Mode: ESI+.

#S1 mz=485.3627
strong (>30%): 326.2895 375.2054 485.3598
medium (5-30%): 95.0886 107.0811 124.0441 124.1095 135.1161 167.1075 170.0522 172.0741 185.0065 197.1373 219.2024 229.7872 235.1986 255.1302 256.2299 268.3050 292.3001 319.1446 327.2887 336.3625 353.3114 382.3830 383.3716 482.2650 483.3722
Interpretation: By mass alone: 135.1161 C10H15+, 107.0811 C3H11N2O2+. No confident formula. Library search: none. Retention time: 10.0 min.

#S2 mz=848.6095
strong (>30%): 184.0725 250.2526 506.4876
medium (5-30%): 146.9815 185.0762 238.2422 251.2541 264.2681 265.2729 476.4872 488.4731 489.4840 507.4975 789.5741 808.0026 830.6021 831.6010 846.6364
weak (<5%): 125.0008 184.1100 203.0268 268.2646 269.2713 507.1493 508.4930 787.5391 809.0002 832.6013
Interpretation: Tentative composition C49H87NO8P+. Retention time: 10.0 min.
Peak assignments: m/z 184.0725 C5H15NO4P+; m/z 250.2526 C17H32N+; m/z 264.2681 C18H34N+; m/z 506.4876 C33H64NO2+; m/z 789.5741 C47H82O7P+; m/z 830.6021 C49H85NO7P+

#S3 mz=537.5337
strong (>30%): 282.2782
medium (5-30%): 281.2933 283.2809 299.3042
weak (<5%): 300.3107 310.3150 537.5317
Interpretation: [M+H]+ of C34H68N2O2; a weak lead is N-[2-(hexadecanoylamino)ethyl]hexadecanamide, CCCCCCCCCCCCCCCC(=O)NCCNC(=O)CCCCCCCCCCCCCCC or something close to it. Retention time: 10.2 min.
Chance of each structure for C34H68N2O2 [M+H]+: N-[2-(hexadecanoylamino)ethyl]hexadecanamide, CCCCCCCCCCCCCCCC(=O)NCCNC(=O)CCCCCCCCCCCCCCC 0.68; something else 0.32
Peak assignments: m/z 281.2933 C18H37N2+; m/z 282.2782 C18H36NO+; m/z 299.3042 C18H39N2O+; m/z 537.5317 C34H69N2O2+ precursor

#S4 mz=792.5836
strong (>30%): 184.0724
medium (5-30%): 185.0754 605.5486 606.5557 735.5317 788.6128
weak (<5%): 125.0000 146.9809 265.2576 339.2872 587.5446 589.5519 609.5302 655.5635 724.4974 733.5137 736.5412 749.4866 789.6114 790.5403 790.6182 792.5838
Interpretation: Tentatively the lipid PC O-38:6 (C46H82NO7P, [M+H]+). A better scan would help confirm this. Retention time: 10.3 min.
Peak assignments: m/z 184.0724 C5H15NO4P+; m/z 605.5486 C39H73O4+; m/z 733.5137 C43H74O7P+; m/z 792.5838 C46H83NO7P+ precursor

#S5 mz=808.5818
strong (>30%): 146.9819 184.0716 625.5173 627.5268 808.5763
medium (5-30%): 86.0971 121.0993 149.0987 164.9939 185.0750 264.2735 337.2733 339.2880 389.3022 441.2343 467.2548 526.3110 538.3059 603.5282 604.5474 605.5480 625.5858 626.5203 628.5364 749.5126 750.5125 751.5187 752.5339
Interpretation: Likely the lipid PC 38:5 (C46H82NO8P, [M+H]+). Retention time: 10.4 min.
Peak assignments: m/z 164.9939 C4H6O5P+; m/z 184.0716 C5H15NO4P+; m/z 337.2733 C21H37O3+; m/z 339.2880 C21H39O3+; m/z 389.3022 C25H41O3+; m/z 467.2548 C25H40O6P+; m/z 603.5282 C39H71O4+; m/z 605.5480 C39H73O4+; m/z 625.5173 C41H69O4+; m/z 625.5858 C43H77O2+; m/z 628.5364 C37H75NO4P+; m/z 750.5125 C43H75O8P+•; m/z 808.5763 C46H83NO8P+ precursor

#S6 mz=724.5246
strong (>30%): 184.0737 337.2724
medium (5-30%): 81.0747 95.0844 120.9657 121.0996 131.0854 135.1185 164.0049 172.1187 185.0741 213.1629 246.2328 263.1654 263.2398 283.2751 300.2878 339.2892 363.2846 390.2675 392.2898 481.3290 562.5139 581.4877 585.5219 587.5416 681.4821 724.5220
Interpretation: Tentative composition C41H75NO7P+. Retention time: 10.5 min.
Peak assignments: m/z 95.0844 C7H11+; m/z 121.0996 C9H13+; m/z 131.0854 C10H11+; m/z 184.0737 C12H10NO+; m/z 213.1629 C16H21+; m/z 300.2878 C18H38NO2+; m/z 337.2724 C21H37O3+; m/z 339.2892 C24H37N+•; m/z 392.2898 C20H43NO4P+; m/z 562.5139 C36H68NO3+; m/z 585.5219 C39H69O3+; m/z 681.4821 C39H70O7P+; m/z 724.5220 C41H75NO7P+ precursor

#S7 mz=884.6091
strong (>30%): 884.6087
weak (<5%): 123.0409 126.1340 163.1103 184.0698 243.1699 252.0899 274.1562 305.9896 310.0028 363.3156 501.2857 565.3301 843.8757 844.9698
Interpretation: Tentative composition C52H87NO8P+. A better scan would help confirm this. Retention time: 10.5 min.

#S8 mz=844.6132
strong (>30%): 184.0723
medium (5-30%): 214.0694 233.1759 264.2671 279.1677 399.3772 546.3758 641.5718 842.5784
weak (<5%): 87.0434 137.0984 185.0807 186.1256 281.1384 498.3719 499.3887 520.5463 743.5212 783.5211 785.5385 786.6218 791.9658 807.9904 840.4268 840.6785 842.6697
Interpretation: Tentative composition C48H88NNaO7P+. A better scan would help confirm this. Retention time: 10.5 min.
Peak assignments: m/z 87.0434 C4H7O2+; m/z 264.2671 C18H34N+; m/z 785.5385 C45H79NaO7P+

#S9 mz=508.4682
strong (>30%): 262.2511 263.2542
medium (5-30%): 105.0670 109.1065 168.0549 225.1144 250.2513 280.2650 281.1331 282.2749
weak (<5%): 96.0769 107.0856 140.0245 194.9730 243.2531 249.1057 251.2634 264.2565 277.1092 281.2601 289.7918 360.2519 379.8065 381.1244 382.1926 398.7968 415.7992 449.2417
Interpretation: Tentative composition C32H62NO3+. A better scan would help confirm this. Retention time: 10.6 min.
Peak assignments: m/z 250.2513 C17H32N+; m/z 262.2511 C18H32N+

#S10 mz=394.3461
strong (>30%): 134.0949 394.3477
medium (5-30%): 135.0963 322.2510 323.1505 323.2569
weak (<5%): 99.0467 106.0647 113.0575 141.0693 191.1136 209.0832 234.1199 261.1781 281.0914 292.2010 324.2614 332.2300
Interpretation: By mass alone: 141.0693 C11H9+, 134.0949 C9H12N+. Tentative formulas, best first: C28H44N+ (36% of fragment height). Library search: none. Retention time: 10.6 min.

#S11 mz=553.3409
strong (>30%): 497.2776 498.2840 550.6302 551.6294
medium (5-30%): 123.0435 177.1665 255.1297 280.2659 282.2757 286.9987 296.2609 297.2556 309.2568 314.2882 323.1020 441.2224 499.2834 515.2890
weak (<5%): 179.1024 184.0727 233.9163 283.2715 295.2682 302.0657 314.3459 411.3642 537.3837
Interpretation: Ion C32H51NaO4P+, likely [M+Na]+ of C32H51O4P; structure open. This ion alone may not settle the call. Retention time: 10.6 min.
Peak assignments: m/z 297.2556 C22H33+; m/z 309.2568 C23H33+; m/z 497.2776 C28H43NaO4P+; m/z 498.2840 C28H44NaO4P+•

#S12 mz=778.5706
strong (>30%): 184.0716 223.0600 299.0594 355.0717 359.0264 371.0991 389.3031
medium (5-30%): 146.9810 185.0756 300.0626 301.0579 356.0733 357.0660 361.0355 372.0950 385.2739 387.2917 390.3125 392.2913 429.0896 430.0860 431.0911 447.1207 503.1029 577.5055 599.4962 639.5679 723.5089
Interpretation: Tentative composition C45H81NO7P+. A better scan would help confirm this. Retention time: 10.7 min.

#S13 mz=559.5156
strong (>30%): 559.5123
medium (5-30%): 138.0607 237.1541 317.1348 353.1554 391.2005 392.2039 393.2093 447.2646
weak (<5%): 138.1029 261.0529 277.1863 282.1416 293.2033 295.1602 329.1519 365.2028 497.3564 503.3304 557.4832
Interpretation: Tentative composition C34H68N2NaO2+. This ion alone may not settle the call. Retention time: 10.7 min.

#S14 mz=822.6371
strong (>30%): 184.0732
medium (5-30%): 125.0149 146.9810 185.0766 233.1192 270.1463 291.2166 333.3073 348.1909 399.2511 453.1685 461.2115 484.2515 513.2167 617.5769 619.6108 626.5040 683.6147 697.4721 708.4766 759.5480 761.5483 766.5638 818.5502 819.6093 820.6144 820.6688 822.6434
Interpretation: Likely the lipid PC O-40:5 (C48H88NO7P, [M+H]+). Retention time: 10.7 min.
Peak assignments: m/z 184.0732 C5H15NO4P+; m/z 270.1463 C17H20NO2+; m/z 348.1909 C16H31NO5P+; m/z 399.2511 C25H35O4+; m/z 619.6108 C45H79+

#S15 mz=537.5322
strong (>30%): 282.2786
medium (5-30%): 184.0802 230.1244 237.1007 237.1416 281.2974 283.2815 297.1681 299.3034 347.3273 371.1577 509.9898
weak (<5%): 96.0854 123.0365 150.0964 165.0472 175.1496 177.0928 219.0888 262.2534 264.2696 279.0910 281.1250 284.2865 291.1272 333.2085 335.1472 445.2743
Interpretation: [M+H]+ of C34H68N2O2; a weak lead is N-[2-(hexadecanoylamino)ethyl]hexadecanamide, CCCCCCCCCCCCCCCC(=O)NCCNC(=O)CCCCCCCCCCCCCCC or something close to it. A better scan would help confirm this. Retention time: 10.7 min.
Chance of each structure for C34H68N2O2 [M+H]+: N-[2-(hexadecanoylamino)ethyl]hexadecanamide, CCCCCCCCCCCCCCCC(=O)NCCNC(=O)CCCCCCCCCCCCCCC 0.59; something else 0.41
Peak assignments: m/z 282.2786 C18H36NO+; m/z 299.3034 C18H39N2O+

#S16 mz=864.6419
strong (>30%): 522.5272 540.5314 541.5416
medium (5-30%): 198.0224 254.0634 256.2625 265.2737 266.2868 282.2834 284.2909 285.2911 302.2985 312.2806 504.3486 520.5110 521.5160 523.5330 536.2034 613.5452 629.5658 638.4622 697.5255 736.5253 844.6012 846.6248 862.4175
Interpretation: Tentatively the lipid Hex2Cer 34:0;O2 (C46H89NO13, [M+H]+). Retention time: 10.9 min.
Peak assignments: m/z 198.0224 C4H8NO8+; m/z 254.0634 C11H12NO6+; m/z 256.2625 C16H34NO+; m/z 504.3486 C26H50NO8+; m/z 540.5314 C34H70NO3+; m/z 629.5658 C38H77O6+; m/z 846.6248 C46H88NO12+

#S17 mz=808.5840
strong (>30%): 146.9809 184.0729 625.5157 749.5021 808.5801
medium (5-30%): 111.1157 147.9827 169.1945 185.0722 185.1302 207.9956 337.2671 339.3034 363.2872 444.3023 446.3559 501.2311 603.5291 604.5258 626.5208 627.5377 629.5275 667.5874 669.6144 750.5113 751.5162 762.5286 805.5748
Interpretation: Likely the lipid PC 38:5 (C46H82NO8P, [M+H]+). Retention time: 10.9 min.
Peak assignments: m/z 111.1157 C8H15+; m/z 169.1945 C12H25+; m/z 184.0729 C5H15NO4P+; m/z 339.3034 C25H39+; m/z 363.2872 C23H39O3+; m/z 603.5291 C39H71O4+; m/z 604.5258 C38H70NO4+; m/z 629.5275 C44H69O2+; m/z 669.6144 C45H81O3+; m/z 750.5113 C43H75O8P+•; m/z 808.5801 C46H83NO8P+ precursor

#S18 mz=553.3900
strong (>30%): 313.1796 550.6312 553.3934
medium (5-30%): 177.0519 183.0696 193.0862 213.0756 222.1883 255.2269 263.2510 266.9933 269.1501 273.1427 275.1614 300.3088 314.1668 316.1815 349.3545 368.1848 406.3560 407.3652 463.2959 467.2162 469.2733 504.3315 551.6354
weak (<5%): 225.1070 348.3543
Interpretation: Tentative composition C30H58NaO5S+. A better scan would help confirm this. Retention time: 10.9 min.
Chance of each structure for C30H58O5S [M+Na]+: Didodecyl 3,3'-sulphinylbispropionate, CCCCCCCCCCCCOC(=O)CC[S+]([O-])CCC(=O)OCCCCCCCCCCCC 0.24; something else 0.76
Peak assignments: m/z 313.1796 C15H30NaO3S+; m/z 407.3652 C25H52NaS+

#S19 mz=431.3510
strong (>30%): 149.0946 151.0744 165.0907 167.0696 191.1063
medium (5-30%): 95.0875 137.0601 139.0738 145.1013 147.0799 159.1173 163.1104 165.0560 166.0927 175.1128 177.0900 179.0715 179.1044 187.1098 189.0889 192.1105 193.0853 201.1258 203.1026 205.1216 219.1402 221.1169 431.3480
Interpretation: Tentative composition C28H47O3+. A better scan would help confirm this. Retention time: 11.0 min.
Peak assignments: m/z 139.0738 C8H11O2+; m/z 147.0799 C10H11O+; m/z 149.0946 C10H13O+; m/z 151.0744 C9H11O2+; m/z 163.1104 C11H15O+; m/z 165.0907 C10H13O2+; m/z 167.0696 C9H11O3+; m/z 177.0900 C11H13O2+; m/z 187.1098 C13H15O+; m/z 189.0889 C12H13O2+; m/z 191.1063 C12H15O2+; m/z 193.0853 C11H13O3+; m/z 201.1258 C14H17O+; m/z 205.1216 C13H17O2+; m/z 221.1169 C13H17O3+; m/z 431.3480 C28H47O3+ precursor

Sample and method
Organism or sample type: Homo sapiens
Mass spectrometer: maXis
Sample metadata: extract: ethyl acetate and methanol; material: sputum; method: Bruker maXis Impact II, C18 reversed-phase LC-MS/MS; clinical group: cystic fibrosis
Title: Longitudinal CF Sputum Samples
